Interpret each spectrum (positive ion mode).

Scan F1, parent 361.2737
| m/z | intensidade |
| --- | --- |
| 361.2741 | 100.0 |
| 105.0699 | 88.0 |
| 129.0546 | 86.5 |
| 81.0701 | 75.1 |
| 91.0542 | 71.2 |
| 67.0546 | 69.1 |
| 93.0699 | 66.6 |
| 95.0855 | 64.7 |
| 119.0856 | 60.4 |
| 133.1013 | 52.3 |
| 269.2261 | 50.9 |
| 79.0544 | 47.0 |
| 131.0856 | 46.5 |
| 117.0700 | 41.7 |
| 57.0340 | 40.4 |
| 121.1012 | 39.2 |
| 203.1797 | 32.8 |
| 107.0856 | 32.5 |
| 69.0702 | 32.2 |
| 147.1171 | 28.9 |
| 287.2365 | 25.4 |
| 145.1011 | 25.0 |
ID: Likely the lipid MG 20:4 (C23H38O4, [M+H-H2O]+). (p = 0.71). Retention time: 7.3 min.
Assigned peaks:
57.0340 C3H5O+
67.0546 C5H7+
69.0702 C5H9+
79.0544 C6H7+
81.0701 C6H9+
91.0542 C7H7+
93.0699 C7H9+
95.0855 C7H11+
105.0699 C8H9+
107.0856 C8H11+
117.0700 C9H9+
119.0856 C9H11+
121.1012 C9H13+
129.0546 C6H9O3+
131.0856 C10H11+
133.1013 C10H13+
145.1011 C11H13+
147.1171 C11H15+
203.1797 C15H23+
269.2261 C20H29+ (C3H8O3 lost)
287.2365 C20H31O+ (C3H6O2 lost)
361.2741 C23H37O3+ (precursor)

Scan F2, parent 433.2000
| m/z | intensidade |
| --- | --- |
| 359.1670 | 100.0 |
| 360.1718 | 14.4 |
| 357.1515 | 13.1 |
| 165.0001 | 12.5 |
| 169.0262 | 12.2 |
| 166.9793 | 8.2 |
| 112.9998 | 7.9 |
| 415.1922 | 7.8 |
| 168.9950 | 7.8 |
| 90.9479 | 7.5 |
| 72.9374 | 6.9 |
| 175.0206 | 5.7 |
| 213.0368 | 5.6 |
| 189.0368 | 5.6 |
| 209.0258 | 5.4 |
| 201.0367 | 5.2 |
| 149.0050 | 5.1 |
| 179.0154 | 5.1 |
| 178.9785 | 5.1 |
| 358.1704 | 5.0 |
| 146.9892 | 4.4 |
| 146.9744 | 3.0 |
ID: Probably not a sample metabolite as such: iron adduct ion, FeC18H37N2O6+. (p = 0.57). Retention time: 7.3 min.

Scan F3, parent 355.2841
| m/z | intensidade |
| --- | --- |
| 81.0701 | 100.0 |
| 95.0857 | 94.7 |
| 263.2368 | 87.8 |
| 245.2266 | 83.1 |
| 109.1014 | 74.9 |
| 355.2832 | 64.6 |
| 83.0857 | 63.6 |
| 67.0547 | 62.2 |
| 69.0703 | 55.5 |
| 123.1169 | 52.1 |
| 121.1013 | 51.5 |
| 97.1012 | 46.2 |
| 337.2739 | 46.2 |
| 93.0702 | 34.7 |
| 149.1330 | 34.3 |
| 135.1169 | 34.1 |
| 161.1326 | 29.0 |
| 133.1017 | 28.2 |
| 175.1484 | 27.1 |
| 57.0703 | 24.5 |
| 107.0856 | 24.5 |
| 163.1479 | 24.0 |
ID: Likely formula C21H38O4 ([M+H]+, ion C21H39O4+). (p = 0.97). Retention time: 7.3 min.
Assigned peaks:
57.0703 C4H9+
67.0547 C5H7+
69.0703 C5H9+
81.0701 C6H9+
83.0857 C6H11+
93.0702 C7H9+
95.0857 C7H11+
97.1012 C7H13+
107.0856 C8H11+
109.1014 C8H13+
121.1013 C9H13+
123.1169 C9H15+
133.1017 C10H13+
135.1169 C10H15+
149.1330 C11H17+
161.1326 C12H17+
163.1479 C12H19+
175.1484 C13H19+
245.2266 C18H29+
263.2368 C18H31O+ (C3H8O3 lost)
337.2739 C21H37O3+ (H2O lost)
355.2832 C21H39O4+ (precursor)

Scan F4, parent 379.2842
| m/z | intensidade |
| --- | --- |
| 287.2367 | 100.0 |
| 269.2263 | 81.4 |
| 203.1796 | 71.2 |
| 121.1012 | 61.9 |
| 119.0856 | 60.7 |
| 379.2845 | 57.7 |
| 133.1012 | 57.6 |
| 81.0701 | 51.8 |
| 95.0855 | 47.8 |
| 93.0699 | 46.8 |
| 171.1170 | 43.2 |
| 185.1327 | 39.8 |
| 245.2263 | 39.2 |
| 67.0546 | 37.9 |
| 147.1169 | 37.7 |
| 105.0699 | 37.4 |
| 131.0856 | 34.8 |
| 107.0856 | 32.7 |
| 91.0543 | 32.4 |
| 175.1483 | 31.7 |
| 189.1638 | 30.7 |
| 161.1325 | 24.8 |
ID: Likely formula C23H38O4 ([M+H]+, ion C23H39O4+). Likely class: Glycerolipids. (p = 0.99). Retention time: 7.3 min.
Assigned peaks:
67.0546 C5H7+
81.0701 C6H9+
91.0543 C7H7+
93.0699 C7H9+
95.0855 C7H11+
105.0699 C8H9+
107.0856 C8H11+
119.0856 C9H11+
121.1012 C9H13+
131.0856 C10H11+
133.1012 C10H13+
147.1169 C11H15+
161.1325 C12H17+
171.1170 C13H15+
175.1483 C13H19+
185.1327 C14H17+
189.1638 C14H21+
203.1796 C15H23+
245.2263 C18H29+
269.2263 C20H29+
287.2367 C20H31O+ (C3H8O3 lost)
379.2845 C23H39O4+ (precursor)

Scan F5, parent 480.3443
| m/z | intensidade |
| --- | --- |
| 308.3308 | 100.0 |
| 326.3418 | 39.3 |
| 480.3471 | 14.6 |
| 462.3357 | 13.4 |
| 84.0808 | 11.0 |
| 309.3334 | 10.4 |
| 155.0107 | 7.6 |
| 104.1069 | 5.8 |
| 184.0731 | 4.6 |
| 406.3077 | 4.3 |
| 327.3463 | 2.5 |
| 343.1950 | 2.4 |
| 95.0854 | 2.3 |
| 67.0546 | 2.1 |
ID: Likely the lipid LPE O-19:1 (C24H50NO6P, [M+H]+). (p = 0.86). Retention time: 7.3 min.
Assigned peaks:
84.0808 C5H10N+
104.1069 C5H14NO+
155.0107 C3H8O5P+
184.0731 C5H15NO4P+
308.3308 C21H42N+
326.3418 C21H44NO+
406.3077 C21H45NO4P+ (C3H6O2 lost)
462.3357 C24H49NO5P+ (H2O lost)
480.3471 C24H51NO6P+ (precursor)

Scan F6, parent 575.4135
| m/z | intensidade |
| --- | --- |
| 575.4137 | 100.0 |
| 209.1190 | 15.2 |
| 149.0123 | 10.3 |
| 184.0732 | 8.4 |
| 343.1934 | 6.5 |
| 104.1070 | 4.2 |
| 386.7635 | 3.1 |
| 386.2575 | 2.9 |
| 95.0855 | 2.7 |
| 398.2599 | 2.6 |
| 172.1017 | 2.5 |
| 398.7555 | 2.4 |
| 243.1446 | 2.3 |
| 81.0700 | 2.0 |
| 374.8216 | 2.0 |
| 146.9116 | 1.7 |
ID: Low-mass fragments fit 104.1070 C5H14NO+, 95.0855 C7H11+, 81.0700 C6H9+. Often a marker: 104.1070 (choline); isomers are possible. Retention time: 7.4 min.

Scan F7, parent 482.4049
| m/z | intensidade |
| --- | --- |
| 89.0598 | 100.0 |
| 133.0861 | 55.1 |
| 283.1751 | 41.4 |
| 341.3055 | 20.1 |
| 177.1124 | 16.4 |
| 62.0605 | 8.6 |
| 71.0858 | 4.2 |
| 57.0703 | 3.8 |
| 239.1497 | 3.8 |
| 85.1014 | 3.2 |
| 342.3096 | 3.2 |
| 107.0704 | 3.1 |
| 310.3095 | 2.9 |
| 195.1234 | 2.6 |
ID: Likely formula C25H52O7 ([M+NH4]+, ion C25H56NO7+). (p = 0.87). Retention time: 7.4 min.
Assigned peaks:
71.0858 C5H11+
283.1751 C12H27O7+
Structure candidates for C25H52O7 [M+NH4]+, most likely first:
CCCCCCCCCCCCCOCCOCCOCCOCCOCCOCCO (0.27)
CCCCCCCCCCCC(C)OCCOCCOCCOCCOCCOCCO (in silico) (0.08)
none of these (0.65)

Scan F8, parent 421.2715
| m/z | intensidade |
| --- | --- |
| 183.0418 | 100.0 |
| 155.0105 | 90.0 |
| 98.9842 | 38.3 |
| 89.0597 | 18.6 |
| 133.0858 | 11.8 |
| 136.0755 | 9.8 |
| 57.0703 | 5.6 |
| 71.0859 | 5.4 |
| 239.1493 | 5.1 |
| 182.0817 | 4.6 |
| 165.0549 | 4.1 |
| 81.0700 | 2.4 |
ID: Ion formula probably C21H42O6P+. A better scan would help confirm this. (p = 0.72). Retention time: 7.4 min.
Assigned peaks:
57.0703 C4H9+
71.0859 C5H11+
98.9842 H4O4P+
155.0105 C3H8O5P+
165.0549 C9H9O3+
183.0418 C5H12O5P+
Structure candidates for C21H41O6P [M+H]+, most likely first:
CPA(18:0/0:0), CCCCCCCCCCCCCCCCCC(=O)OCC1COP(=O)(O)O1 (0.26)
none of these (0.74)

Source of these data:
Organism: Mus musculus
Instrument: Q Exactive
Extract: methanol-water (1:1)
Method: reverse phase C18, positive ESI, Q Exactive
Project: ABX 3D Mouse Plates 1-16
